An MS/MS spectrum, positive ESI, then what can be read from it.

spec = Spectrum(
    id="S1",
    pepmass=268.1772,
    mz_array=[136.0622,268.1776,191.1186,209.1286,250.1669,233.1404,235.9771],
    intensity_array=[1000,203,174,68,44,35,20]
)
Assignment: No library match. Formula candidates: C12H22N5O2+ (76% of fragment height). The first would be C12H21N5O2 as [M+H]+. Assuming C12H22N5O2+: fragments: 250.1669 C12H20N5O+, 209.1286 C11H17N2O2+, 191.1186 C11H15N2O+, 136.0622 C5H6N5+. Observed at 1.8 min.

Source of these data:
Organism or sample type: Yokenella regensburgei
Mass spectrometer: Q Exactive
Study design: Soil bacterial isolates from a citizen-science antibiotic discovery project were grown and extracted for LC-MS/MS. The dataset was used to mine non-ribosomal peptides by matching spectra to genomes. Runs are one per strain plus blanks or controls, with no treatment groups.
Preparation in this study: Strains cultured, extracted and analyzed by LC-MS/MS on a Q Exactive.
This injection: strain: BAC068
Dataset: Tiny Earth JGI strains Batch 1
Keywords: Tiny Earth, JGI, Antibiotic Discovery
